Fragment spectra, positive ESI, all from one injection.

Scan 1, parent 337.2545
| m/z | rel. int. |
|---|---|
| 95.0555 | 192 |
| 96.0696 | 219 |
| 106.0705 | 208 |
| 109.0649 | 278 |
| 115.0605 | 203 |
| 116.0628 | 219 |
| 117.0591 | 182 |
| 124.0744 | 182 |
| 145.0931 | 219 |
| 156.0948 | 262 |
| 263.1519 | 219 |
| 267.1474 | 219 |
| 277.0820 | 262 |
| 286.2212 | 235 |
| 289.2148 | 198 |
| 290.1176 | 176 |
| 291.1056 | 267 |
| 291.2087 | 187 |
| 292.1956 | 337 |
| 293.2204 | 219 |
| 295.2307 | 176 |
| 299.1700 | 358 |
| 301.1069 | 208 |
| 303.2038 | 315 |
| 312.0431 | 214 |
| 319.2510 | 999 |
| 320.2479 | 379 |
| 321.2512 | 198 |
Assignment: Ion formula probably C24H33O+. Possibly formed in the source. Retention 14.5 min.

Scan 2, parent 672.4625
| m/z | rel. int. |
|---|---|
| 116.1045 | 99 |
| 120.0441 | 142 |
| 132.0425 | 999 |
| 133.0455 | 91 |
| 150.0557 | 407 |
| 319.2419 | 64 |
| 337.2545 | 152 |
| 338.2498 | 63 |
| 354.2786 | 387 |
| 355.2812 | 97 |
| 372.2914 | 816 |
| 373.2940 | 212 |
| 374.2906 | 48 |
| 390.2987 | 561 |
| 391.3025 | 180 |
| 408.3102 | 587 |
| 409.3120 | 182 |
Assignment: Candidate ion formulas, none certain: C43H62NO5+ (91% of fragment height). Retention 14.8 min.

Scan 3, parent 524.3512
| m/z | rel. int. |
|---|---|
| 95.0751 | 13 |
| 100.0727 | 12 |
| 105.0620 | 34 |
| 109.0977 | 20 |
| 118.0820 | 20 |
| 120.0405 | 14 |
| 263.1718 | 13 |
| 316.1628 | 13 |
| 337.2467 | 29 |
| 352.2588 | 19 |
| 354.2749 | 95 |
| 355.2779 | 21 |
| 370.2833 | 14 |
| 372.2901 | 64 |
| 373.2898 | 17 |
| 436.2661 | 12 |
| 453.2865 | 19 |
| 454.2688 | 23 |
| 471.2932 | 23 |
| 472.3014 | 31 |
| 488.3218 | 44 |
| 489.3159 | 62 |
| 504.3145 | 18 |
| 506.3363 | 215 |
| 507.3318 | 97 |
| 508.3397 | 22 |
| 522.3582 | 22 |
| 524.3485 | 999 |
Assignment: Losses from the precursor: H2O to 506.3363, H2O + NH3 to 489.3159. Retention 14.8 min.

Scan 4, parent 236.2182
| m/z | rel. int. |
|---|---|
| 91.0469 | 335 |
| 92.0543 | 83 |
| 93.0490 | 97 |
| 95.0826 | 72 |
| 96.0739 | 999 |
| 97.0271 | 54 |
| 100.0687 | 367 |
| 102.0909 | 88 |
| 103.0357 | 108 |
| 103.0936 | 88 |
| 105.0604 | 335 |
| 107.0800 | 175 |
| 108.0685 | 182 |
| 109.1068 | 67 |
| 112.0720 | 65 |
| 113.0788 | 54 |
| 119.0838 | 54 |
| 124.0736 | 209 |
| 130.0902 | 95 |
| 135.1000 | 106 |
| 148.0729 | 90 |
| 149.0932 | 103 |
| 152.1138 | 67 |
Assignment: Fragments with one fitting formula: 135.1000 C6H15O3+. Retention 14.8 min.

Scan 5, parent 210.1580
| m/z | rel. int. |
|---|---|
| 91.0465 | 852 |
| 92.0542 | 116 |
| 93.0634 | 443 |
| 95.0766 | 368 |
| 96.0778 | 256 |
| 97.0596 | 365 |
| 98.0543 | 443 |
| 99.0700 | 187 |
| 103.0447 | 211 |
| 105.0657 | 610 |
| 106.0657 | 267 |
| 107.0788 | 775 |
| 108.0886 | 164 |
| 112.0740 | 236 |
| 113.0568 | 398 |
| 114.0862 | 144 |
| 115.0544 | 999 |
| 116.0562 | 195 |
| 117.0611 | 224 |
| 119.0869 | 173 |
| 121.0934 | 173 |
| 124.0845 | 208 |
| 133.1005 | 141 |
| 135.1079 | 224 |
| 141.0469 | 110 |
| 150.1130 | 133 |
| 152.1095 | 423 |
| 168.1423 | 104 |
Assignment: Not annotated. Retention 14.9 min.

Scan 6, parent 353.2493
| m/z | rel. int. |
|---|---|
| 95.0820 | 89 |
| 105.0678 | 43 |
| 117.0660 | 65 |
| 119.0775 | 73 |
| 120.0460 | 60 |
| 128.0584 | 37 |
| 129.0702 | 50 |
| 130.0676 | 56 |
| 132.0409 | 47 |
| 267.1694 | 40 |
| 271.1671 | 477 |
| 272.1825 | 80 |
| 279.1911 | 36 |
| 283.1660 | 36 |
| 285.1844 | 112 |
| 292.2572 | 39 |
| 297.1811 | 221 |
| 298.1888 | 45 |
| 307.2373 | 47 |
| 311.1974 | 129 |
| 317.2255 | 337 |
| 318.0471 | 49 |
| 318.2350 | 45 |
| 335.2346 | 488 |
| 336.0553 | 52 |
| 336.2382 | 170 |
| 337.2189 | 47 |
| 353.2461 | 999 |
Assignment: Ion formula probably C24H33O2+. A better scan would help confirm this. Estimated probability 0.81. Retention 15.0 min.

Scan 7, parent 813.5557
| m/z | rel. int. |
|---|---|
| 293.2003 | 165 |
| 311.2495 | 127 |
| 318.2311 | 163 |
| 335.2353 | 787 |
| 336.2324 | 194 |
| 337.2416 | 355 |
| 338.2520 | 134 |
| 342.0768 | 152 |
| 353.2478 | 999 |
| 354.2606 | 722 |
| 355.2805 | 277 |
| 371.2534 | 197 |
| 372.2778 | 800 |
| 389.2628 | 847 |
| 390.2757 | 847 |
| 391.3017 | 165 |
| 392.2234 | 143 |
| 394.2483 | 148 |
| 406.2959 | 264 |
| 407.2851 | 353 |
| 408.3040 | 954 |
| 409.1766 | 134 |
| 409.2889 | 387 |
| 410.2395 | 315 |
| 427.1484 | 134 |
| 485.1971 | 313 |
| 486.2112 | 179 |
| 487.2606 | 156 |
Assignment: Composition C48H77O10+; not identified further. A better scan would help confirm this. Estimated probability 0.95. Retention 15.1 min.
Chance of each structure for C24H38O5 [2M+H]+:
  0.30 7-Ketodeoxycholic acid, CC(CCC(=O)O)C1CCC2C3C(=O)CC4CC(O)CCC4(C)C3CC(O)C12C
  0.70 other

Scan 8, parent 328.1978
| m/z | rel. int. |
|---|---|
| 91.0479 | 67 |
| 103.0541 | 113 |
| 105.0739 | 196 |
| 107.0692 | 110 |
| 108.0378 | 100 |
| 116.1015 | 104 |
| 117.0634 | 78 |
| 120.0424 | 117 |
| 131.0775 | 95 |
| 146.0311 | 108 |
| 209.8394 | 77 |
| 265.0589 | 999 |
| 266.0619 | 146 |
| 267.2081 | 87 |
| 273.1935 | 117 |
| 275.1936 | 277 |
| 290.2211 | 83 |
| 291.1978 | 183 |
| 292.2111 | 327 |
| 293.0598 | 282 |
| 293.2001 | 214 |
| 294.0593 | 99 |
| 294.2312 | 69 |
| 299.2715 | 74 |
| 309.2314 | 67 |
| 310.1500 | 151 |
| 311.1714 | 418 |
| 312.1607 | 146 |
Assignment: Losses from the precursor: NH3 to 311.1714. Fragments with one fitting formula: 107.0692 C4H11O3+. Retention 15.2 min.

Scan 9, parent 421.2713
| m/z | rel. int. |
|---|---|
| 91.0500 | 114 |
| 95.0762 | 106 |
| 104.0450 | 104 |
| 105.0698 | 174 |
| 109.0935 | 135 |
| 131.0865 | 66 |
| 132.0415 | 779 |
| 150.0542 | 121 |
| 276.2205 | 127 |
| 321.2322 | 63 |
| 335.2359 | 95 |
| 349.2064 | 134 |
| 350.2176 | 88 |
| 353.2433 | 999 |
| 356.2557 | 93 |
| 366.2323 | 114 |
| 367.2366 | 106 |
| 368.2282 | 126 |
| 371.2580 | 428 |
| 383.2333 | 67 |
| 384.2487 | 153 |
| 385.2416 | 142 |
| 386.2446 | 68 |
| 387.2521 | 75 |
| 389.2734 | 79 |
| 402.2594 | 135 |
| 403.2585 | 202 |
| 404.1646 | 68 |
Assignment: Main product ions: 403.2585 C23H35N2O4+, 371.2580 C19H35N2O5+, 353.2433 C19H33N2O4+, 150.0542 C8H8NO2+, 105.0698 C8H9+, 91.0500 C2H7N2O2+. Ion formula probably C23H37N2O5+. Estimated probability 0.58. Retention 15.3 min.

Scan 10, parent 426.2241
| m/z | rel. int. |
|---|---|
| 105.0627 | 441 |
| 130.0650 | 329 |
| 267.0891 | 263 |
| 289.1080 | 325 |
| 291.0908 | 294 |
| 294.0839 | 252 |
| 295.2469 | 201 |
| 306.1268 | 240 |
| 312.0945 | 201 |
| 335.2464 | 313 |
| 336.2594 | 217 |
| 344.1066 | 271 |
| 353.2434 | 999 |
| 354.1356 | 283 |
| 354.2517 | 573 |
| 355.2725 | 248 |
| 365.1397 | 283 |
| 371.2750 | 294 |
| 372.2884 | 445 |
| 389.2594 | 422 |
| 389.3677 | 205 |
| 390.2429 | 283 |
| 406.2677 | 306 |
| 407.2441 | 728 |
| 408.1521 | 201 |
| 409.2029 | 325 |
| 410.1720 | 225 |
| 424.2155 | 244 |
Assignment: Losses from the precursor: HCl to 390.2429. Retention 15.5 min.

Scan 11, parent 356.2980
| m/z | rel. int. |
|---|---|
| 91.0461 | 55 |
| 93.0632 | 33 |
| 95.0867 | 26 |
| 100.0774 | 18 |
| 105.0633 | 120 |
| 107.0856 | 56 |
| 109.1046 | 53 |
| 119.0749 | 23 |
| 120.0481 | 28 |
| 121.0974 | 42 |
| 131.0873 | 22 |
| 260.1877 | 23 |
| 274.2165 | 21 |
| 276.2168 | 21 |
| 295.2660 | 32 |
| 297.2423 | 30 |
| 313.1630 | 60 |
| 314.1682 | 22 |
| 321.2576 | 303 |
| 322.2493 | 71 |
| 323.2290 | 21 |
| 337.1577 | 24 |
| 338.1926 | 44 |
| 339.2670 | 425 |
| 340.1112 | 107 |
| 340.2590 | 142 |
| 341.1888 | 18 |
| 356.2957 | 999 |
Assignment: Assigned ions: 339.2670 C24H35O+, 321.2576 C24H33+, 274.2165 C18H28NO+, 131.0873 C10H11+, 107.0856 C8H11+, 95.0867 C7H11+. Ion formula probably C24H38NO+. Estimated probability 0.58. Retention 15.6 min.

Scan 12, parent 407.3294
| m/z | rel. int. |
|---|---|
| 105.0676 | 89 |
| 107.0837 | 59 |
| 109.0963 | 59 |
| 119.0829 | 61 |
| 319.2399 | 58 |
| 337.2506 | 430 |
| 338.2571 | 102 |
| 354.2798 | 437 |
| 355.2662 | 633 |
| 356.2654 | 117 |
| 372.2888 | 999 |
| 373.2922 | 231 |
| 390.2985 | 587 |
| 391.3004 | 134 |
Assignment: Assigned ions: 390.2985 C24H40NO3+, 372.2888 C24H38NO2+, 354.2798 C24H36NO+. Ion C24H43N2O3+, likely [M+NH4]+ of C24H39NO3; structure open. Class: Steroids and steroid derivatives. Estimated probability 0.74. Retention 15.7 min.

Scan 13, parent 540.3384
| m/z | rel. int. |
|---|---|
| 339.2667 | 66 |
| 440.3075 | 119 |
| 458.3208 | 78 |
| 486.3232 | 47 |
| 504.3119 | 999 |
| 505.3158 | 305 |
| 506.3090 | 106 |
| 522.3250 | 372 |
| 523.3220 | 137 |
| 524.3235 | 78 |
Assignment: Losses from the precursor: H2O to 522.3250, 2 H2O to 504.3119. Retention 15.8 min.

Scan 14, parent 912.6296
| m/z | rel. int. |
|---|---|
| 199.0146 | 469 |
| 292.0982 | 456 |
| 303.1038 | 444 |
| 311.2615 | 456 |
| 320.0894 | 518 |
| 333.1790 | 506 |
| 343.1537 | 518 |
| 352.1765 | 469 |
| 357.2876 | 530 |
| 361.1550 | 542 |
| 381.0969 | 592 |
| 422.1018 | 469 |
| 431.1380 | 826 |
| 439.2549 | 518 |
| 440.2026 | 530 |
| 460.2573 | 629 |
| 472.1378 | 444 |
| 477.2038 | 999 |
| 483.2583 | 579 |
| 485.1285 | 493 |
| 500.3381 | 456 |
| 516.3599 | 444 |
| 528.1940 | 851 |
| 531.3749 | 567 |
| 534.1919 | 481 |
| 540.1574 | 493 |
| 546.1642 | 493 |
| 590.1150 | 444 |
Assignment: Ion formula probably C52H86N3O10+. Another ion of the same compound would help confirm this. Estimated probability 0.57. Retention 15.9 min.

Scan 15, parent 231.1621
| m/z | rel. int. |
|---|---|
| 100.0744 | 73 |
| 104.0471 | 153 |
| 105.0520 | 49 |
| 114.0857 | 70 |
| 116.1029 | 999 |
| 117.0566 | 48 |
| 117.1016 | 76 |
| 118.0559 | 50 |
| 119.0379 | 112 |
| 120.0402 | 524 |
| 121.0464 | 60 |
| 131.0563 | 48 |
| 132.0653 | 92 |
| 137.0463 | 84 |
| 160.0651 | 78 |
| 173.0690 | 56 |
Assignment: No confident match or formula. Retention 16.0 min.

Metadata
Listed for the study as a whole: Salinispora, Pseudomonas stutzeri, Pseudomonas plecoglossicida, Bacillus velezensis
Mass spectrometer: micrOTOF-Q II
Preparation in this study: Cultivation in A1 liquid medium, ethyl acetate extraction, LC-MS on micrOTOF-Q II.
Study design: Marine bacterial isolates were grown in A1 liquid medium and extracted with ethyl acetate for molecular networking. The runs cover different isolates plus a medium control.
Sample: material: culture extract; medium: A1 liquid medium; extract: ethyl acetate
Title: Dataset Creation from GNPS Molcular Networking - LOTE03
